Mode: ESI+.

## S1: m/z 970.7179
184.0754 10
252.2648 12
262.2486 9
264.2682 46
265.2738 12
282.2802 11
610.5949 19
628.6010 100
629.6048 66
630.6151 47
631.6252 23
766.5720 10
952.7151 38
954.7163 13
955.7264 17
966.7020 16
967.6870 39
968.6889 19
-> Tentative composition C54H100NO13+. Class: Sphingolipids. A better scan would help confirm this. Elutes at 12.1 min.
Peak formulas, by exact mass: 264.2682 C18H34N+ | 628.6010 C42H78NO2+ | 629.6048 C39H81O5+ | 630.6151 C42H80NO2+

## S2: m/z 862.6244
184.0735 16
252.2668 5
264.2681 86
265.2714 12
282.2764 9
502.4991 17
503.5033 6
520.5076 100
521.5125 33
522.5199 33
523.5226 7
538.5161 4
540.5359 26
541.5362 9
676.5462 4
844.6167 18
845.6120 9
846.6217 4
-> A weak lead: Hex2Cer 34:1;O2, C46H87NO13, [M+H]+. Elutes at 12.2 min.
Peak formulas, by exact mass: 264.2681 C18H34N+ | 520.5076 C34H66NO2+ | 538.5161 C34H68NO3+

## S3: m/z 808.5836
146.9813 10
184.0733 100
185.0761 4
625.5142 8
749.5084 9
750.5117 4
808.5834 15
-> Probably PC 38:5, C46H82NO8P, as [M+H]+. A better scan would help confirm this. Elutes at 12.2 min.
Peak formulas, by exact mass: 625.5142 C34H74O7P+ (C12H9NO lost) | 749.5084 C43H74O8P+ (C3H9N lost) | 808.5834 precursor

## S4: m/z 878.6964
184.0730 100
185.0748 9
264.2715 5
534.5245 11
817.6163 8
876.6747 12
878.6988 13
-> C52H97NO7P+; most likely C52H96NO7P as [M+H]+. No structure assigned. A better scan would help confirm this. Elutes at 12.2 min.
Peak formulas, by exact mass: 534.5245 C35H68NO2+ | 878.6988 precursor

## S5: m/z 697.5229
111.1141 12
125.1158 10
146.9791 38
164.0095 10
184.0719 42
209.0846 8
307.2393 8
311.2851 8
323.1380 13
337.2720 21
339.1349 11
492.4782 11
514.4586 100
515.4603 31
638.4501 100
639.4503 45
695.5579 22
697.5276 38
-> Probably SM 32:1;O2, C37H75N2O6P, as [M+Na]+. Elutes at 12.3 min.
Peak formulas, by exact mass: 337.2720 C21H37O3+ | 638.4501 C34H66NNaO6P+ (C3H9N lost) | 697.5276 precursor

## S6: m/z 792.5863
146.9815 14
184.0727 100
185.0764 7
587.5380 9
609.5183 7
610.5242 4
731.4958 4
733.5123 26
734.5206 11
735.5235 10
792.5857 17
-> A weak lead: PC O-38:6, C46H82NO7P, [M+H]+. A better scan would help confirm this. Elutes at 12.3 min.
Peak formulas, by exact mass: 587.5380 C39H71O3+ | 609.5183 C34H74O6P+ (C12H9NO lost) | 733.5123 C43H74O7P+ (C3H9N lost) | 734.5206 C43H75O7P+• | 792.5857 precursor

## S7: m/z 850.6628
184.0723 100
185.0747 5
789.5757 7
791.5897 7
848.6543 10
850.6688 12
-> C50H93NO7P+; most likely C50H92NO7P as [M+H]+. No structure assigned. Elutes at 12.3 min.
Peak formulas, by exact mass: 791.5897 C47H84O7P+ (C3H9N lost) | 850.6688 precursor

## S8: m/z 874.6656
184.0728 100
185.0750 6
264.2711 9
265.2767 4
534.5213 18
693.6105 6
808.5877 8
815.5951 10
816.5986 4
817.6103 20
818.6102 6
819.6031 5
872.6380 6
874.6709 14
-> Probably PC O-44:7, C52H92NO7P, as [M+H]+. Elutes at 12.3 min.
Peak formulas, by exact mass: 534.5213 C35H68NO2+ | 815.5951 C49H84O7P+ (C3H9N lost) | 817.6103 C49H86O7P+ (C3H7N lost) | 874.6709 precursor

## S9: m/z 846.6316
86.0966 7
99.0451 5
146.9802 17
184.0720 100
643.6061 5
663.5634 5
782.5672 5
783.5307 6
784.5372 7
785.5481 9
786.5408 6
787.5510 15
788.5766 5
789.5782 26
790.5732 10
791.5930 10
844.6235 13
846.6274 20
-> Tentative composition C48H90NNaO7P+. Elutes at 12.3 min.
Peak formulas, by exact mass: 86.0966 C5H12N+

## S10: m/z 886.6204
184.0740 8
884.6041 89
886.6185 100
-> The ion is C46H89NNaO13+. Another ion of the same compound would help confirm this. Elutes at 12.4 min.

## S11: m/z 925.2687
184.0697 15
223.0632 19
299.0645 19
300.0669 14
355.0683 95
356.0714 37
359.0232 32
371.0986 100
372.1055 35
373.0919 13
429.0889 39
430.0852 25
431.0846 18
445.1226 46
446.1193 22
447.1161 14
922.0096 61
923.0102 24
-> Reads as siloxane background ion. Elutes at 12.5 min.

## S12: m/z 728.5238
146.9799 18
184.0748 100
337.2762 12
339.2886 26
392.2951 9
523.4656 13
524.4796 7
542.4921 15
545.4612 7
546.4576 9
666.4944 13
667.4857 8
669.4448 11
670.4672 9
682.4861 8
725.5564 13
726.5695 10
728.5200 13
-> C40H75NO8P+; most likely C40H74NO8P as [M+H]+. No structure assigned. A better scan would help confirm this. Elutes at 12.5 min.
Peak formulas, by exact mass: 337.2762 C24H35N+• | 339.2886 C21H39O3+ | 392.2951 C27H38NO+ | 524.4796 C36H62NO+ | 542.4921 C36H64NO2+ (C4H11O6P lost) | 669.4448 C37H66O8P+ (C3H9N lost) | 728.5200 precursor

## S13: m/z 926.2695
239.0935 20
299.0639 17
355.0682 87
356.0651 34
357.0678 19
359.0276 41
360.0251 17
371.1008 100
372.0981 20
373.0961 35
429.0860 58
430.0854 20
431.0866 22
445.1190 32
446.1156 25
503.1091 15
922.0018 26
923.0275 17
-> Reads as siloxane background ion. Elutes at 12.5 min.

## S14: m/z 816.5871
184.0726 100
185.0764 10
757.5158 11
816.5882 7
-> Tentative composition C46H84NNaO7P+. Class: Glycerophospholipids. Elutes at 12.5 min.

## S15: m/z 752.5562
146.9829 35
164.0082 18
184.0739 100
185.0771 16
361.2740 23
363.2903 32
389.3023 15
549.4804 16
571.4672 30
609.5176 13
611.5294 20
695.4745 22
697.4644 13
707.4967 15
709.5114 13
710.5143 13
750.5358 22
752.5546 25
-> Tentative composition C43H79NO7P+. Elutes at 12.5 min.

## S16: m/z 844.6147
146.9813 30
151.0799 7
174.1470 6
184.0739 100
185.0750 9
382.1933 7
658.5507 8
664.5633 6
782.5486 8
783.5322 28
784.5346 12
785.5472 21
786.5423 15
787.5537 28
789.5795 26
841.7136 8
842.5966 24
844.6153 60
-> Tentative composition C48H88NNaO7P+. Another ion of the same compound would help confirm this. Elutes at 12.6 min.

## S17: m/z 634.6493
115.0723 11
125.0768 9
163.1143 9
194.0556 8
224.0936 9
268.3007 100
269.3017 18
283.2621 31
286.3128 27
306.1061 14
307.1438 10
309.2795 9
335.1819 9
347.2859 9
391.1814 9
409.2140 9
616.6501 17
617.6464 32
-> Tentative composition C42H84NO2+. Elutes at 12.6 min.

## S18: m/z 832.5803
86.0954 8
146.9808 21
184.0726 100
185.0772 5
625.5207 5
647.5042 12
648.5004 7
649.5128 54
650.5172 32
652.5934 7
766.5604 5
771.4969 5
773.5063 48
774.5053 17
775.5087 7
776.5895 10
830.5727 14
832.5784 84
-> Tentative composition C46H84NNaO8P+. Class: Glycerophospholipids. Elutes at 12.6 min.
Peak formulas, by exact mass: 86.0954 C5H12N+ | 146.9808 C2H5NaO4P+ | 773.5063 C43H75NaO8P+ (C3H9N lost) | 776.5895 C44H84NNaO6P+ (C2O2 lost)

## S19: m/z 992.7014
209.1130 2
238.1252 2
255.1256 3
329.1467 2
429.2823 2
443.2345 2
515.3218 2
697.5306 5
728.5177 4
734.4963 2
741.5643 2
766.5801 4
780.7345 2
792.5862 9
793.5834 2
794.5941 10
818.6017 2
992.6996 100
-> Probably Hex2Cer 42:3;O2, C54H99NO13, as [M+Na]+. Another ion of the same compound would help confirm this. Elutes at 12.6 min.
Peak formulas, by exact mass: 255.1256 C16H17NO2+• | 329.1467 C15H23NO7+• | 515.3218 C27H47O9+ | 728.5177 C42H73NaO8+• | 741.5643 C44H78NaO7+ | 794.5941 C42H84NO12+ (C12H15NaO lost) | 992.6996 precursor

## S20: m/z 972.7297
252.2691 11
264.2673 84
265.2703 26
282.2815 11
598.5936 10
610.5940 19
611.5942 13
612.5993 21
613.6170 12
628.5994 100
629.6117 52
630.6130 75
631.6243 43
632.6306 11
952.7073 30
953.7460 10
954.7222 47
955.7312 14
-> C54H102NO13+; most likely C54H101NO13 as [M+H]+. No structure assigned. Elutes at 12.6 min.
Peak formulas, by exact mass: 264.2673 C18H34N+ | 611.5942 C39H79O4+ | 628.5994 C42H78NO2+ | 954.7222 C54H100NO12+ (H2O lost) | 955.7312 C54H101NO12+•

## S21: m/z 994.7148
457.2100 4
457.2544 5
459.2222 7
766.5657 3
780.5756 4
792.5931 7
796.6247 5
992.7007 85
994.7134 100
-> Tentative composition C54H101NNaO13+. Another ion of the same compound would help confirm this. Elutes at 12.7 min.

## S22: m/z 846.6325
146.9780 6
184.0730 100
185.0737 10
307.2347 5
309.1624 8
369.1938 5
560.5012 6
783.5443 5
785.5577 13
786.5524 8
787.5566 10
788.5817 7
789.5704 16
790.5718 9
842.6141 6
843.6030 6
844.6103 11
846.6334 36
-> A weak lead: PC O-42:7, C50H88NO7P, [M+H]+. A better scan would help confirm this. Elutes at 12.7 min.
Peak formulas, by exact mass: 309.1624 C24H21+ | 560.5012 C36H66NO3+ | 790.5718 C46H81NO7P+ (C4H8 lost) | 846.6334 precursor

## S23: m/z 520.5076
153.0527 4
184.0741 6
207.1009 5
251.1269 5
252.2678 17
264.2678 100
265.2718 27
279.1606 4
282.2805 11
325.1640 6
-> The ion is C34H66NO2+. Class: Sphingolipids. A better scan would help confirm this. Elutes at 12.7 min.
Peak formulas, by exact mass: 252.2678 C17H34N+ | 264.2678 C18H34N+

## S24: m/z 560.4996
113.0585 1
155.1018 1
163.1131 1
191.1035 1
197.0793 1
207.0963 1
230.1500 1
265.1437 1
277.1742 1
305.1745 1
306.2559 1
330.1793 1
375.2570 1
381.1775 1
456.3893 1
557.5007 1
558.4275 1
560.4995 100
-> The ion is C34H67NNaO3+. Another ion of the same compound would help confirm this. Elutes at 12.8 min.

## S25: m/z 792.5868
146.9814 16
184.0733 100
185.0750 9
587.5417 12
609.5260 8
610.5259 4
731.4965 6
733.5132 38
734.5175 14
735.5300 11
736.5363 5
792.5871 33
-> Tentative composition C46H83NO7P+. Class: Glycerophospholipids. A better scan would help confirm this. Elutes at 12.8 min.
Peak formulas, by exact mass: 587.5417 C42H69N+• | 733.5132 C43H74O7P+ (C3H9N lost) | 735.5300 C43H76O7P+ (C3H7N lost) | 792.5871 precursor

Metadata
Sample origin: Homo sapiens
Acquired on: maXis
Study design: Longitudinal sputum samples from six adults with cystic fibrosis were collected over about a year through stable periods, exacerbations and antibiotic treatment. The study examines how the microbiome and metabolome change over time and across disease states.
Sample metadata: clinical group: cystic fibrosis; method: Bruker maXis Impact II, C18 reversed-phase LC-MS/MS; material: sputum; extract: ethyl acetate and methanol
Title: Longitudinal CF Sputum Samples
